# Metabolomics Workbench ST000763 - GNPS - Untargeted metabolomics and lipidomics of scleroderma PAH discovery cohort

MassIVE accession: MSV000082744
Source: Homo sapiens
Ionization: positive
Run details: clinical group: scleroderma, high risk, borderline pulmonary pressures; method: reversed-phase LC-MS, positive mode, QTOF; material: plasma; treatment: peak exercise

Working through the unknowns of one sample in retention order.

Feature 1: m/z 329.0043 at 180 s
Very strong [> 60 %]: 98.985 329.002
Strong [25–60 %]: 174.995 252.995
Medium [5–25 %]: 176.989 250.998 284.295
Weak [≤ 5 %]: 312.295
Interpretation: Best ion formula, uncertain: C9H19Cl3O4P+. The selected precursor is its M+2 isotope peak.

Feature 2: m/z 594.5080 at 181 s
Very strong [> 60 %]: 559.471 [C36H63O4+ (H2O + NH3 lost)]
Strong [25–60 %]: 577.482 [C36H65O5+ (NH3 lost)] 594.499
Medium [5–25 %]: 391.363 405.372 [C27H49O2+ (C9H19NO3 lost)] 477.393 [C30H53O4+ (C6H15NO lost)] 523.459 541.452
Weak [≤ 5 %]: 435.348 447.354
Interpretation: Likely formula C36H64O5 ([M+NH4]+, ion C36H68NO5+). Confidence 0.86.

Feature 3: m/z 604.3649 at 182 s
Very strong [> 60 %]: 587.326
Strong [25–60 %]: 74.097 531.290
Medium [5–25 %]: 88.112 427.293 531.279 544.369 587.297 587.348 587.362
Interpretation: Low-mass fragments fit 88.112 C5H14N+, 74.097 C4H12N+.

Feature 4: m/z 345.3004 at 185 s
Very strong [> 60 %]: 327.292 [C20H39O3+ (H2O lost)]
Strong [25–60 %]: 345.304 [C20H41O4+ (precursor)]
Medium [5–25 %]: 57.072 71.088 253.254 [C17H33O+ (C3H8O3 lost)] 271.266 328.084
Weak [≤ 5 %]: 81.070 85.101 95.088
Interpretation: Tentatively the lipid MG 17:0 (C20H40O4, [M+H]+). Confidence 0.62.

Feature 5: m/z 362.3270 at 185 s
Very strong [> 60 %]: 327.290 [C20H39O3+ (H2O + NH3 lost)]
Strong [25–60 %]: 345.301 [C20H41O4+ (NH3 lost)]
Medium [5–25 %]: 253.253 [C17H33O+ (C3H11NO3 lost)] 271.263 [C17H35O2+ (C3H9NO2 lost)] 362.327 [C20H44NO4+ (precursor)]
Weak [≤ 5 %]: 57.073 71.088 85.102 95.087 109.103
Interpretation: Likely the lipid MG 17:0 (C20H40O4, [M+NH4]+). Confidence 0.83.

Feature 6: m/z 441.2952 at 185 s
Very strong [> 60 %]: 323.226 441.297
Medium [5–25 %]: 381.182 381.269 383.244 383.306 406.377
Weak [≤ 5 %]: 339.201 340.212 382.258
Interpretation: Ranked ion formulas (unconfirmed): C23H41N2O6+, score 0.09.

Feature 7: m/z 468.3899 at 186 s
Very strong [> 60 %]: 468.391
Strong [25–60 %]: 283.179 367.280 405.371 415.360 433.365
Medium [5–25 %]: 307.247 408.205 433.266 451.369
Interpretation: Best ion formula, uncertain: C24H54NO7+. A better scan would help confirm this.

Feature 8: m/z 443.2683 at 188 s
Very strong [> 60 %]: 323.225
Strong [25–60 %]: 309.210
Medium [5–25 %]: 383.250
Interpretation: Neutral losses: C2H4O2 to 383.250. Ranked ion formulas (unconfirmed): C29H35N2O2+, score 0.18; C20H45O6P2+, score 0.09.

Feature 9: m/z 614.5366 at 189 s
Very strong [> 60 %]: 281.246 317.268 [C18H37O4+]
Strong [25–60 %]: 263.237 [C18H31O+] 299.258 [C18H35O3+] 561.483 579.497 [C36H67O5+ (H2O + NH3 lost)] 597.509 [C36H69O6+ (NH3 lost)] 614.531 [C36H72NO6+ (precursor)]
Medium [5–25 %]: 245.226 [C18H29+] 329.243
Interpretation: Likely formula C36H68O6 ([M+NH4]+, ion C36H72NO6+). Confidence 0.89.

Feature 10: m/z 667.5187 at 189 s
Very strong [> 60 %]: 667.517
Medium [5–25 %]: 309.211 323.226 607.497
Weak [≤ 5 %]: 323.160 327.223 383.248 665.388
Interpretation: Neutral losses: C2H4O2 to 607.497. Ranked ion formulas (unconfirmed): C36H77O6P2+, score 0.28.

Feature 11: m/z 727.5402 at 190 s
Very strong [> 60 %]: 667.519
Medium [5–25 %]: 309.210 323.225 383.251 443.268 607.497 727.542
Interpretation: Neutral losses: C2H4O2 to 667.519. Ranked ion formulas (unconfirmed): C40H76N2O7P+, score 0.11.

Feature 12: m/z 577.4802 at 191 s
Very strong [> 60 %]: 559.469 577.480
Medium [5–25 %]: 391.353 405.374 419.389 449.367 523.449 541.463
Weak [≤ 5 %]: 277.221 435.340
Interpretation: Best ion formula, uncertain: C36H65O5+. A better scan would help confirm this.

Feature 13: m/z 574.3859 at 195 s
Very strong [> 60 %]: 574.384 [C28H58NNaO7P+ (precursor)]
Strong [25–60 %]: 515.311 [C25H49NaO7P+ (C3H9N lost)]
Medium [5–25 %]: 557.457
Weak [≤ 5 %]: 88.113 104.108 [C5H14NO+] 146.980 277.217 [C18H29O2+] 369.335 [C23H45O3+] 445.224 539.447
Interpretation: Likely formula C28H58NO7P ([M+Na]+, ion C28H58NNaO7P+). Likely class: Glycerophospholipids. Confidence 0.85.

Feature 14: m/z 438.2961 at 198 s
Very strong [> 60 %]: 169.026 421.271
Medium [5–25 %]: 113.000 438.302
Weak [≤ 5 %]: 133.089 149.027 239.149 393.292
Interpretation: Neutral losses: NH3 to 421.271. Ranked ion formulas (unconfirmed): C21H45NO6P+, score 0.36.

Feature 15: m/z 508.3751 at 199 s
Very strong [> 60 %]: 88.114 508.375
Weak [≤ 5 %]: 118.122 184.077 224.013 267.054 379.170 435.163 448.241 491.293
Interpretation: Best ion formula, uncertain: C28H55KNO4+. This ion alone may not settle the call.

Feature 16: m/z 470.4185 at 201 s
Very strong [> 60 %]: 350.246 435.381 [C28H51O3+ (H2O + NH3 lost)] 470.418 [C28H56NO4+ (precursor)]
Strong [25–60 %]: 100.113 349.242 417.373 [C28H49O2+ (2 H2O + NH3 lost)] 453.353
Medium [5–25 %]: 88.113 410.269 453.397 [C28H53O4+ (NH3 lost)]
Interpretation: The ion is C28H56NO4+. Likely class: Fatty Acyls. A better scan would help confirm this. Confidence 0.97.

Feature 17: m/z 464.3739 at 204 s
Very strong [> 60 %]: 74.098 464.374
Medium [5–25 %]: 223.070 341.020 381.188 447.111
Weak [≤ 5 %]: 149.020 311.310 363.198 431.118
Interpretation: Best ion formula, uncertain: C28H50NO4+. A better scan would help confirm this.

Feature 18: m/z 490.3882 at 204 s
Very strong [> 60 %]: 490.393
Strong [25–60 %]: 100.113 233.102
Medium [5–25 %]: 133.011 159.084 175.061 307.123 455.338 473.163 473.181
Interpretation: Best ion formula, uncertain: C30H52NO4+.

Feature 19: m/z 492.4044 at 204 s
Very strong [> 60 %]: 102.128 [C6H16N+]
Strong [25–60 %]: 492.405 [C28H55NNaO4+ (precursor)]
Medium [5–25 %]: 233.103 363.173 419.233 475.299
Weak [≤ 5 %]: 101.109 159.082 307.108 391.288
Interpretation: Best ion formula, uncertain: C28H55NNaO4+. This ion alone may not settle the call. Confidence 0.86.

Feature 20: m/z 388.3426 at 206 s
Very strong [> 60 %]: 371.316 [C22H43O4+ (NH3 lost)]
Strong [25–60 %]: 129.055 [C6H9O3+]
Medium [5–25 %]: 101.061 111.045 [C6H7O2+] 147.065 [C6H11O4+] 241.180 259.190 [C14H27O4+ (C8H19N lost)] 371.226
Weak [≤ 5 %]: 57.073 83.051
Interpretation: [M+NH4]+ of C22H42O4, probably Di(2-ethylhexyl) adipate, CCCCC(CC)COC(=O)CCCCC(=O)OCC(CC)CCCC. Likely class: Fatty Acyls. Confidence 0.85.
Candidates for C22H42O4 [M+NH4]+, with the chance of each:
Di(2-ethylhexyl) adipate, CCCCC(CC)COC(=O)CCCCC(=O)OCC(CC)CCCC: 85%
Dioctyl adipate, CCCCCCCCOC(=O)CCCCC(=O)OCCCCCCCC: 7%
other: 8%

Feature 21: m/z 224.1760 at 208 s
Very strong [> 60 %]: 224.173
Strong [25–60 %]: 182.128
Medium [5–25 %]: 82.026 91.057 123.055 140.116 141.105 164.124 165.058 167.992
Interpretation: Neutral losses: C3H6 to 182.128.

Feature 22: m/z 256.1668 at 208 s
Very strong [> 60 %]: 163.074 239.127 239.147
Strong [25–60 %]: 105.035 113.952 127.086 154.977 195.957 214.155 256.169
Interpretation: No annotation.

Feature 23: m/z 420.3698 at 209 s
Very strong [> 60 %]: 385.332 [C23H45O4+ (H2O + NH3 lost)]
Strong [25–60 %]: 403.342 [C23H47O5+ (NH3 lost)]
Medium [5–25 %]: 185.084 325.034 325.044 329.167 403.224 403.237 403.323 420.364 [C23H50NO5+ (precursor)]
Interpretation: Likely formula C23H46O5 ([M+NH4]+, ion C23H50NO5+). A better scan would help confirm this. Confidence 0.85.
Candidates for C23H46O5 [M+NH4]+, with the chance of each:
[3-hydroxy-2,2-bis(hydroxymethyl)propyl] octadecanoate, CCCCCCCCCCCCCCCCCC(=O)OCC(CO)(CO)CO: 6%
CC(C)CCCCCCCCCCCCCCC(=O)OCC(CO)(CO)CO: 4%
other: 90%

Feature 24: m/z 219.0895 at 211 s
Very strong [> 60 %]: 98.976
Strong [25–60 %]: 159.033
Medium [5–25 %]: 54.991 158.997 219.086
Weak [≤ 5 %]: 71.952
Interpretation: Reads as metal adduct ion. Confidence 0.71.

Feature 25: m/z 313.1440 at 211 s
Very strong [> 60 %]: 91.054 [C7H7+] 149.023 [C8H5O3+ (C11H16O lost)]
Strong [25–60 %]: 313.143 [C19H21O4+ (precursor)]
Medium [5–25 %]: 205.083
Weak [≤ 5 %]: 65.042 271.122 296.188
Interpretation: Likely Benzyl butyl phthalate, CCCCOC(=O)c1ccccc1C(=O)OCc1ccccc1 or a close isomer (C19H20O4, [M+H]+). Confidence 0.81.
Candidates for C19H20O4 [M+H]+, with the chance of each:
Benzyl butyl phthalate, CCCCOC(=O)c1ccccc1C(=O)OCc1ccccc1: 45%
other: 55%

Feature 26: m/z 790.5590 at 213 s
Very strong [> 60 %]: 790.558 [C42H81NO10P+ (precursor)]
Medium [5–25 %]: 184.073 [C5H15NO4P+] 772.547 [C42H79NO9P+ (H2O lost)]
Weak [≤ 5 %]: 650.439 [C33H65NO9P+ (C9H16O lost)] 690.470 [C36H69NO9P+ (C6H12O lost)] 788.026
Interpretation: Best ion formula, uncertain: C42H81NO10P+. Confidence 0.90.

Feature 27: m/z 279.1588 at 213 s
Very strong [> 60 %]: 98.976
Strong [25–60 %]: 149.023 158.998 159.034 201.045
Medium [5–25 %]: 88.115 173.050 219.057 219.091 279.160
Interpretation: Best ion formula, uncertain: C16H23O4+. Possibly formed in the source. Some main peaks are unassigned, so the spectrum may be mixed.

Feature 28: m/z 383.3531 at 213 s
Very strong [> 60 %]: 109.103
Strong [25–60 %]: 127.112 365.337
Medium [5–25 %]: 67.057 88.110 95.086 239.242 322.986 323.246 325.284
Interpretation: Best ion formula, uncertain: C24H47O3+. A better scan would help confirm this.

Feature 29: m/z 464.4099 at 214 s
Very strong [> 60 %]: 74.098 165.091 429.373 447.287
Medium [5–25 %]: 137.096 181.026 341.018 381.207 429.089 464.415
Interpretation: Best ion formula, uncertain: C29H54NO3+. A better scan would help confirm this.

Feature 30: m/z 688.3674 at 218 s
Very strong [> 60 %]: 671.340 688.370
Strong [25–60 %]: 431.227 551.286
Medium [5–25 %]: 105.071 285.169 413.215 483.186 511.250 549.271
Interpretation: Neutral losses: NH3 to 671.340. Low-mass fragments fit 105.071 C8H9+. Ranked ion formulas (unconfirmed): C35H55NNaO11+, score 0.32.

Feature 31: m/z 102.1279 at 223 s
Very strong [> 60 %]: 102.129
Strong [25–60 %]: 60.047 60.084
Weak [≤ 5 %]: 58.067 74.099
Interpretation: Best ion formula, uncertain: C6H16N+.

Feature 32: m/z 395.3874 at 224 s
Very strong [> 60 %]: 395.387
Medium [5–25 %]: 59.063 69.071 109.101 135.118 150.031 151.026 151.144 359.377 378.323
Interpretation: The ion is C26H51O2+. A better scan would help confirm this.

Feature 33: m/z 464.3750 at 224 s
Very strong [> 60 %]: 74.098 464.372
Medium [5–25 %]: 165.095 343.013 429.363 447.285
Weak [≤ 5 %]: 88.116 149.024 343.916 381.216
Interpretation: Best ion formula, uncertain: C28H50NO4+. A better scan would help confirm this.

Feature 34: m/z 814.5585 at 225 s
Very strong [> 60 %]: 814.556 [C44H81NO10P+ (precursor)]
Medium [5–25 %]: 184.074 [C5H15NO4P+] 796.549 [C44H79NO9P+ (H2O lost)]
Weak [≤ 5 %]: 629.534 [C37H73O7+ (C7H8NO3P lost)] 754.351 754.380 778.537 [C44H77NO8P+ (2 H2O lost)] 811.952
Interpretation: Best ion formula, uncertain: C44H81NO10P+. Likely class: Glycerophospholipids. Confidence 0.83.
